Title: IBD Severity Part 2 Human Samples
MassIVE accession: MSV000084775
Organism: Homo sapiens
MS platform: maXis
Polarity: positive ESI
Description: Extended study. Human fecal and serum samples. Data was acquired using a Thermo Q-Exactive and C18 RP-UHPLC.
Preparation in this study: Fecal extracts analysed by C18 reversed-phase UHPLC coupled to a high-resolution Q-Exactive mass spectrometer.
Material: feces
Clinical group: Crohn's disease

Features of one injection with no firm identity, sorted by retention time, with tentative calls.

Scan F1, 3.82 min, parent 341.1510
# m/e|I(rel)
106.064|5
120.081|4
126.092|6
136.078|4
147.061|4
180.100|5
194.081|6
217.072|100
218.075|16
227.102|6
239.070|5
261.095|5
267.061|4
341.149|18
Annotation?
Best ion formula, uncertain: C17H22N2NaO4+.
Fragment ions: 106.064: C7H8N+; 120.081: C8H10N+; 126.092: C7H12NO+; 194.081: C10H12NO3+ (C7H10NNaO lost); 239.070: C15H11O3+ (C2H11N2NaO lost); 267.061: C14H12NaO4+ (C3H10N2 lost)

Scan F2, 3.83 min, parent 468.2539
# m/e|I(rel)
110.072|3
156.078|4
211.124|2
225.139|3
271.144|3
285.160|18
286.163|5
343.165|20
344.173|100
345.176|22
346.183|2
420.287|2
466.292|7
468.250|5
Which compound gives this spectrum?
Best ion formula, uncertain: C26H34N3O5+. A better scan would help confirm this.

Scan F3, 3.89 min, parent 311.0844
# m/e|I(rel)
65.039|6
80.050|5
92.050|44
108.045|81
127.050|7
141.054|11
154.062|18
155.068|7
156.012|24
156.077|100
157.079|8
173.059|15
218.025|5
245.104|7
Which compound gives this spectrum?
[M+H]+ of C12H14N4O4S, probably Sulfadimethoxine, COc1cc(NS(=O)(=O)c2ccc(N)cc2)nc(OC)n1. Likely class: Benzene and substituted derivatives. A better scan would help confirm this.
Ranked candidates for C12H14N4O4S [M+H]+: Sulfadimethoxine, COc1cc(NS(=O)(=O)c2ccc(N)cc2)nc(OC)n1: 0.70; Sulfadoxine, COc1ncnc(NS(=O)(=O)c2ccc(N)cc2)c1OC: 0.07; sulphamoprine, COc1cc(OC)nc(NS(=O)(=O)c2ccc(N)cc2)n1: 0.05; something else: 0.18
Fragment ions: 65.039: C5H5+; 80.050: C5H6N+; 92.050: C6H6N+ (piece *c1ccc(N)cc1); 108.045: C6H6NO+; 127.050: C5H7N2O2+ (C7H8N2O2S lost); 141.054: C7H9O3+ (C5H6N4OS lost); 156.012: C6H6NO2S+ (piece *S(=O)(=O)c1ccc(N)cc1); 245.104: C12H13N4O2+ (H2O2S lost)

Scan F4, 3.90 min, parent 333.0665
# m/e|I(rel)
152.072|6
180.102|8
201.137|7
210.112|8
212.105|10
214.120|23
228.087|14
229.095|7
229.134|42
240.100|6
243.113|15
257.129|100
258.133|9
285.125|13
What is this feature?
Composition C12H14N4NaO4S+; not identified further. This ion alone may not settle the call. Some main peaks are unassigned, so the spectrum may be mixed.

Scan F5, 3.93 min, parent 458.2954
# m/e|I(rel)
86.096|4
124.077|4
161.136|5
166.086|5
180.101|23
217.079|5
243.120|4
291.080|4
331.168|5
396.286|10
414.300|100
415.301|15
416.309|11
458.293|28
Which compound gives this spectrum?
Best ion formula, uncertain: C27H40NO5+. A better scan would help confirm this.
Fragment ions: 86.096: C5H12N+; 166.086: C9H12NO2+; 180.101: C10H14NO2+; 243.120: C12H19O5+; 396.286: C26H38NO2+ (CH2O3 lost); 414.300: C26H40NO3+ (CO2 lost); 458.293: C27H40NO5+ (precursor)

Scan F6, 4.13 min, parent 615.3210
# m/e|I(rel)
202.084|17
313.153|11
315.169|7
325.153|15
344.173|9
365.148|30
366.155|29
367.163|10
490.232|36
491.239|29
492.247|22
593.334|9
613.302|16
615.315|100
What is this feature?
Tentatively Urobilinogen, CCC1=C(C)C(Cc2[nH]c(Cc3[nH]c(CC4NC(=O)C(C)=C4CC)c(C)c3CCC(=O)O)c(CCC(=O)O)c2C)NC1=O (C33H44N4O6, [M+Na]+).
Ranked candidates for C33H44N4O6 [M+Na]+: Urobilinogen, CCC1=C(C)C(Cc2[nH]c(Cc3[nH]c(CC4NC(=O)C(C)=C4CC)c(C)c3CCC(=O)O)c(CCC(=O)O)c2C)NC1=O: 0.61; CCC1=C(C)C(Cc2[nH]c(Cc3[nH]c(CC4NC(=O)C(CC)=C4C)c(C)c3CCC(=O)O)c(CCC(=O)O)c2C)NC1=O: 0.05; something else: 0.34
Fragment ions: 366.155: C22H21N3NaO+; 615.315: C33H44N4NaO6+ (precursor)

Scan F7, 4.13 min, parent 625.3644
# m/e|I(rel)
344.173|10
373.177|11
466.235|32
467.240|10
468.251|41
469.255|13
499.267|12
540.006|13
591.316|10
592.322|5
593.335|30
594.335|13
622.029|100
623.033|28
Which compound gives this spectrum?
Composition C34H49N4O7+; not identified further. A better scan would help confirm this.

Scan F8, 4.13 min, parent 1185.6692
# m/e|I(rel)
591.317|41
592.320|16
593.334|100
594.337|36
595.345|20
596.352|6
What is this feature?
Composition C66H89N8O12+; not identified further. This ion alone may not settle the call. Some main peaks are unassigned, so the spectrum may be mixed.

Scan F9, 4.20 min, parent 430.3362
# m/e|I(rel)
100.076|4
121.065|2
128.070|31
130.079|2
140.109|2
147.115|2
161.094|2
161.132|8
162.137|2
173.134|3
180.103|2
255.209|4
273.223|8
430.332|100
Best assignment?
Composition C27H44NO3+; not identified further. A better scan would help confirm this.
Fragment ions: 100.076: C5H10NO+; 121.065: C8H9O+; 128.070: C6H10NO2+; 147.115: C11H15+; 161.094: C11H13O+; 161.132: C12H17+; 180.103: C10H14NO2+; 255.209: C19H27+ (C8H17NO3 lost); 430.332: C27H44NO3+ (precursor)

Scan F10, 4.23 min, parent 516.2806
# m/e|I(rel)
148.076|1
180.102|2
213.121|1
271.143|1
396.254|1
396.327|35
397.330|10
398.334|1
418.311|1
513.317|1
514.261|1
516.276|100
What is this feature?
Best ion formula, uncertain: C27H43NNaO5S+.

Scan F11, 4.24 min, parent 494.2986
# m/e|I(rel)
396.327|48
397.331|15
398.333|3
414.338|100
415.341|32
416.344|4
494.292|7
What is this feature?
C27H44NO5S+; most likely C27H43NO5S as [M+H]+. No structure assigned.
Fragment ions: 396.327: C27H42NO+ (H2O4S lost); 414.338: C27H44NO2+ (SO3 lost); 494.292: C27H44NO5S+ (precursor)

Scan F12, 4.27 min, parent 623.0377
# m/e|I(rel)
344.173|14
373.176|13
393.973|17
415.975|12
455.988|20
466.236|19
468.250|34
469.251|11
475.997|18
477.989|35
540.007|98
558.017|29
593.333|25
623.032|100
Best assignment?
Likely inorganic or metal-containing ion. A better scan would help confirm this.

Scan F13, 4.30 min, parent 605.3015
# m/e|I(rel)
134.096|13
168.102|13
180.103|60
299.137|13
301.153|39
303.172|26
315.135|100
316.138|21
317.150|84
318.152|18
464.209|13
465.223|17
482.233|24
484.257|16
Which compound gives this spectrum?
Best ion formula, uncertain: C33H41N4O7+. This spectrum alone may not be enough to confirm it.
Fragment ions: 134.096: C9H12N+; 168.102: C9H14NO2+; 180.103: C10H14NO2+; 299.137: C17H19N2O3+; 301.153: C17H21N2O3+; 464.209: C27H30NO6+ (C6H11N3O lost); 465.223: C28H33O6+ (C5H8N4O lost); 482.233: C31H32NO4+ (C2H9N3O3 lost); 484.257: C30H34N3O3+ (C3H7NO4 lost)

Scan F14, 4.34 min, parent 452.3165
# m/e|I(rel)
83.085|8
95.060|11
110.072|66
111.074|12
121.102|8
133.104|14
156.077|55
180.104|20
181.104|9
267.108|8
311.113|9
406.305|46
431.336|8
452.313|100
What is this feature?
C24H42N3O5+; most likely C24H41N3O5 as [M+H]+. No structure assigned. Likely class: Carboxylic acids and derivatives. A better scan would help confirm this.
Ranked candidates for C24H41N3O5 [M+H]+: O=C(O)CCCCCCCCCCCCCCCCC(=O)NC(Cc1cnc[nH]1)C(=O)O (in silico): 0.10; O=C(CCCCCCCC1OC1CCCCCCCCO)NC(Cc1cnc[nH]1)C(=O)O (in silico): 0.03; something else: 0.87
Fragment ions: 83.085: C6H11+; 95.060: C5H7N2+; 121.102: C9H13+; 156.077: C6H10N3O2+; 406.305: C23H40N3O3+ (CH2O2 lost); 452.313: C24H42N3O5+ (precursor)

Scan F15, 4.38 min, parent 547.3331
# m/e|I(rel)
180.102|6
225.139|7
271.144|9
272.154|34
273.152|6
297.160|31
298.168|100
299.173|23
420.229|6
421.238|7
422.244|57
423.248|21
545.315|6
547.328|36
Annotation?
Best ion formula, uncertain: C32H43N4O4+. A better scan would help confirm this.
Fragment ions: 180.102: C10H14NO2+; 225.139: C15H17N2+; 273.152: C11H21N4O4+; 547.328: C32H43N4O4+ (precursor)
